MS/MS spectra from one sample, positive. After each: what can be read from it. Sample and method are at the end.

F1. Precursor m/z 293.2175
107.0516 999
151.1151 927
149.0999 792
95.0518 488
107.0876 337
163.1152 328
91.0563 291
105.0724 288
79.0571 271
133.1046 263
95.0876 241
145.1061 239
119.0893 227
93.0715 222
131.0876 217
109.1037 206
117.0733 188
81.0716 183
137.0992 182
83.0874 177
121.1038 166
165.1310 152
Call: Small ions: 93.0715 C7H9+, 83.0874 C6H11+, 81.0716 C6H9+. No confident formula. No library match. It comes off at 328 s.

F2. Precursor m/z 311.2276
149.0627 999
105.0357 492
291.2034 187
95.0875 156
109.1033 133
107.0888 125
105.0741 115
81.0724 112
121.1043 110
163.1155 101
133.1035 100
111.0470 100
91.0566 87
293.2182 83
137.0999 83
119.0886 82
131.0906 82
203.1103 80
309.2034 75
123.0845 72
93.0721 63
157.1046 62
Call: Small ions: 109.1033 C8H13+, 95.0875 C7H11+. No confident formula. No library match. It comes off at 333 s.

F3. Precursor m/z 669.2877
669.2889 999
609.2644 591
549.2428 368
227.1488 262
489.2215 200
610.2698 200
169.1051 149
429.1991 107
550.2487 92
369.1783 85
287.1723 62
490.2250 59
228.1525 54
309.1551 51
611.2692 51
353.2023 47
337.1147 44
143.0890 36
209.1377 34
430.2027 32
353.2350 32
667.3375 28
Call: Precursor loses C2H4O2 to 609.2644, C6H12O6 to 489.2215. No confident formula. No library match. It comes off at 318 s.

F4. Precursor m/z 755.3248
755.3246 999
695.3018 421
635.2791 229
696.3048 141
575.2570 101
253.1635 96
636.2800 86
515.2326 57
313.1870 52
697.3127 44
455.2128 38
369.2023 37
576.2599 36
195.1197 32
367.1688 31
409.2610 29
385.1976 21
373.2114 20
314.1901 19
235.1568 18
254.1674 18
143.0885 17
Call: Precursor loses C2H4O2 to 695.3018, C6H12O6 to 575.2570. No confident formula. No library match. It comes off at 335 s.

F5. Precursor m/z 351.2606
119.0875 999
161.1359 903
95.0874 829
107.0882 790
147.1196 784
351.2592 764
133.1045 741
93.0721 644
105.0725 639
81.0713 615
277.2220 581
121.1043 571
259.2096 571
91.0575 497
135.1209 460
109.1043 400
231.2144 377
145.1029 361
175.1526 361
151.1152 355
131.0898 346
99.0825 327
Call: Small ions: 99.0825 C6H11O+, 95.0874 C7H11+, 81.0713 C6H9+. No confident formula. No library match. It comes off at 330 s.

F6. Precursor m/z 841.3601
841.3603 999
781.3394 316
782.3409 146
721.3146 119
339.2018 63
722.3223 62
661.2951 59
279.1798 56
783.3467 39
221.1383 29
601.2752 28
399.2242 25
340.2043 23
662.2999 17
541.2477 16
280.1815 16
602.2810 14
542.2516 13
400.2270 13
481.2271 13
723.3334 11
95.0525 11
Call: Precursor loses C2H4O2 to 781.3394, C6H12O6 to 661.2951. No confident formula. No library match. It comes off at 341 s.

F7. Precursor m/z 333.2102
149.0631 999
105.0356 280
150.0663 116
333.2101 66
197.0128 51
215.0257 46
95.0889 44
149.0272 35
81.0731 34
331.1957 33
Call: Best ion formula, uncertain: C20H29O4+. This scan alone may not settle the call. Much of the strong signal is not assigned to this ion. It comes off at 335 s.

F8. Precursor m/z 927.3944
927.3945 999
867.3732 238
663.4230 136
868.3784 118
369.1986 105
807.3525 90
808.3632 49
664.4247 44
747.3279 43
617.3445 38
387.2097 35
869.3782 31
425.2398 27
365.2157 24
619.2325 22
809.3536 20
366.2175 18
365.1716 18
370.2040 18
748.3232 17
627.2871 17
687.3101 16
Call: Precursor loses C2H4O2 to 867.3732, C6H12O6 to 747.3279. No confident formula. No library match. It comes off at 356 s.

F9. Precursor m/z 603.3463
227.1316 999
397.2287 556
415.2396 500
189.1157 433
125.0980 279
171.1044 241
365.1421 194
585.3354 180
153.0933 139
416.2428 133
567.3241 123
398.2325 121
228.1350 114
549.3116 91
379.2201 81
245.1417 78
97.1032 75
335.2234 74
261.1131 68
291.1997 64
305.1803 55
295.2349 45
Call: Best ion formula, uncertain: C30H51O12+. Much of the strong signal is not assigned to this ion. It comes off at 349 s.

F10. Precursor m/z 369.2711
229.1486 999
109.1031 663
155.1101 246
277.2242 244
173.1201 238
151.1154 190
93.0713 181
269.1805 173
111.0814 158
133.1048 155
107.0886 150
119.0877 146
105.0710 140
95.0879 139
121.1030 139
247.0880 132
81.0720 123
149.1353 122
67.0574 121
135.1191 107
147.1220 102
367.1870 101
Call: Small ions: 121.1030 C9H13+, 109.1031 C8H13+, 93.0713 C7H9+. No confident formula. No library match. It comes off at 332 s.

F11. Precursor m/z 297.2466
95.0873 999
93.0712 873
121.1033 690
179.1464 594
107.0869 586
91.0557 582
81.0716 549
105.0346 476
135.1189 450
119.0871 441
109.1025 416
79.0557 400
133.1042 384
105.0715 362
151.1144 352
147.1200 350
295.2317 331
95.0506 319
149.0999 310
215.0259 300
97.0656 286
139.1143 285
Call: Small ions: 135.1189 C10H15+, 121.1033 C9H13+, 109.1025 C8H13+, 107.0869 C8H11+, 95.0873 C7H11+, 93.0712 C7H9+, 81.0716 C6H9+, 79.0557 C6H7+. No confident formula. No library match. It comes off at 354 s.

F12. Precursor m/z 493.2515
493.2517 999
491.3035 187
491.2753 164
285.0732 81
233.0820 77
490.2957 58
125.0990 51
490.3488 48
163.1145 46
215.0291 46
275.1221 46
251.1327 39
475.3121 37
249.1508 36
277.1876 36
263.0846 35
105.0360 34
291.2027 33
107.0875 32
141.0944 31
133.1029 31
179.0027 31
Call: Small ions: 107.0875 C8H11+. No confident formula. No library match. It comes off at 319 s.

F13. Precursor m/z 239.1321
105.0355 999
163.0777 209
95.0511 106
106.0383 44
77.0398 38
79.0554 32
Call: Small ions: 95.0511 C6H7O+. Tentative formulas, best first: C10H23O4S+ 0.16. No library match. It comes off at 343 s.

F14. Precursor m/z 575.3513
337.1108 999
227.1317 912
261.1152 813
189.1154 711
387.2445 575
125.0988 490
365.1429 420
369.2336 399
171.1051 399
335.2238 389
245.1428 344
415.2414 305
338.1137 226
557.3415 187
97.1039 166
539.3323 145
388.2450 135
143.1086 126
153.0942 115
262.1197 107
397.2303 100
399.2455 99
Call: Precursor loses H2O to 557.3415, 2 H2O to 539.3323. Small ions: 143.1086 C8H15O2+. Tentative formulas, best first: C35H47N2O5+ 0.09. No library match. It comes off at 343 s.

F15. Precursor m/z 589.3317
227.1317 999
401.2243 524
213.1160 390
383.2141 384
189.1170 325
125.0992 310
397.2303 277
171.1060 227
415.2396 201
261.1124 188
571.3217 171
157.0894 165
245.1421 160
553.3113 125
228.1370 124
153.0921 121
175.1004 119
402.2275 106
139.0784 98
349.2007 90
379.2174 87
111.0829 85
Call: Precursor loses H2O to 571.3217, 2 H2O to 553.3113. Tentative formulas, best first: C32H49N2O6S+ 0.09. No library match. It comes off at 338 s.

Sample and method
Source: Homo sapiens
Mass spectrometer: maXis
Preparation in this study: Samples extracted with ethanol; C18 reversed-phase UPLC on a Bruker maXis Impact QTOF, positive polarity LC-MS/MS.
Clinical group: healthy late preterm infant
Method: C18 RP-UPLC maXis Impact positive mode
Material: oral cavity swab
Tags: SEED, untargeted metabolomics, skin, fecal, oral
